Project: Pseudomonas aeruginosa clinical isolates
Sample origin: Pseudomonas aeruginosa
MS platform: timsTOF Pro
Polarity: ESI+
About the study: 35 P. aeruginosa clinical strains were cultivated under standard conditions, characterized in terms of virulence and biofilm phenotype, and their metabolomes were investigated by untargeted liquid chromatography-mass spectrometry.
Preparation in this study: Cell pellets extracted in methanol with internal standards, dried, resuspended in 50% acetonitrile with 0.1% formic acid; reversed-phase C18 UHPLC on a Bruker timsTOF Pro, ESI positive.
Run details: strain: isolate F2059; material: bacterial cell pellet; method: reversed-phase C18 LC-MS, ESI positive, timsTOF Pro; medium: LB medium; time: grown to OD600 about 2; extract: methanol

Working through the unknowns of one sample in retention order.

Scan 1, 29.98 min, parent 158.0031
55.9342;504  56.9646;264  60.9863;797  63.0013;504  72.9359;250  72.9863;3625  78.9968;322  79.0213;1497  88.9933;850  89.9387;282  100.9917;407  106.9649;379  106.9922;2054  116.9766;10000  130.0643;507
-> Reads as inorganic or metal-containing ion. (p = 0.80)

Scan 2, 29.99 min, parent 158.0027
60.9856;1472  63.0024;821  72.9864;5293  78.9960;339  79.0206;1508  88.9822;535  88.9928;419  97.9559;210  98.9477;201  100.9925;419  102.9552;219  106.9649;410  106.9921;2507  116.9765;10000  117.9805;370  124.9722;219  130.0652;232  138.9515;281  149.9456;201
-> Reads as inorganic or metal-containing ion. (p = 0.80)

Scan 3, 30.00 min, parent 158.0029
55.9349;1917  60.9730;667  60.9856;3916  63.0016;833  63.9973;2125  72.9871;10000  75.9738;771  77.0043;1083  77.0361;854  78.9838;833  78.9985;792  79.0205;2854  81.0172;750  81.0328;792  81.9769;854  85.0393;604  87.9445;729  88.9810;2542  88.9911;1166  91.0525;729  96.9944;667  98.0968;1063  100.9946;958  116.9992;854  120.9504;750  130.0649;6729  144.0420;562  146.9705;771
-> Reads as inorganic or metal-containing ion. A better scan would help confirm this. (p = 0.78)

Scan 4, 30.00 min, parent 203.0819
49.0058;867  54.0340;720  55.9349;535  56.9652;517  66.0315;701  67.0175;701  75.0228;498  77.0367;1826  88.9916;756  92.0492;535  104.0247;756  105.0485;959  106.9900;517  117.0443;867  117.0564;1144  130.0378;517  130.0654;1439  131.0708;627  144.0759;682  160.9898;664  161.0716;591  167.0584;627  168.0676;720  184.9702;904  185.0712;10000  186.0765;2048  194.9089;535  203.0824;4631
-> Tentatively Vasicinone, O=c1c2ccccc2nc2n1CCC2O (C11H10N2O2, [M+H]+). Class: Diazanaphthalenes. (p = 0.58).
Ranked candidates for C11H10N2O2 [M+H]+: Vasicinone, O=c1c2ccccc2nc2n1CCC2O (58%); not listed (42%)
Assigned peaks: 203.0824: precursor; 185.0712: C11H9N2O+ (loss of H2O); 161.0716: C9H9N2O+ (loss of C2H2O); 130.0654: C9H8N+ (loss of C2H3NO2); 117.0564: C8H7N+•; 117.0443: C7H5N2+ (loss of C4H6O2); 92.0492: C6H6N+ (loss of C5H5NO2); 67.0175: C4H3O+ (loss of C7H8N2O); 54.0340: C3H4N+ (loss of C8H7NO2)

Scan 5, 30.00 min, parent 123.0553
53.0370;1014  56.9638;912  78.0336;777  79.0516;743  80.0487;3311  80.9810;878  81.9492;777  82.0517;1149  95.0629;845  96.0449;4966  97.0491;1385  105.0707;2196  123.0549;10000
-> [M+H]+ of C6H6N2O; a weak lead is Nicotinamide, NC(=O)c1cccnc1 or something close to it. Class: Pyridines and derivatives. (p = 0.60).
Ranked candidates for C6H6N2O [M+H]+: Nicotinamide, NC(=O)c1cccnc1 (42%); Isonicotinamide, NC(=O)c1ccncc1 (9%); not listed (49%)
Assigned peaks: 123.0549: precursor; 96.0449: C5H6NO+ (loss of HCN); 80.0487: C5H6N+ (loss of HNCO); 78.0336: C5H4N+ (loss of CH3NO)

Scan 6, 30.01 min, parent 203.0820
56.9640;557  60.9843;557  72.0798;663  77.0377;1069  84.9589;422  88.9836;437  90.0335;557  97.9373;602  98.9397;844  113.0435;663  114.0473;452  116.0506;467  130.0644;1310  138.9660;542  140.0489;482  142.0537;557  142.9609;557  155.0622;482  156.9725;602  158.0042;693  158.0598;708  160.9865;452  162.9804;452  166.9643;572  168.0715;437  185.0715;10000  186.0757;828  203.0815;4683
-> Tentatively Vasicinone, O=c1c2ccccc2nc2n1CCC2O (C11H10N2O2, [M+H]+). Class: Diazanaphthalenes. (p = 0.58).
Ranked candidates for C11H10N2O2 [M+H]+: Vasicinone, O=c1c2ccccc2nc2n1CCC2O (58%); not listed (42%)
Assigned peaks: 203.0815: precursor; 185.0715: C11H9N2O+ (loss of H2O); 158.0598: C10H8NO+ (loss of CH3NO); 140.0489: C10H6N+ (loss of CH5NO2); 130.0644: C9H8N+ (loss of C2H3NO2); 90.0335: C6H4N+ (loss of C5H7NO2); 77.0377: C6H5+ (loss of C5H6N2O2)
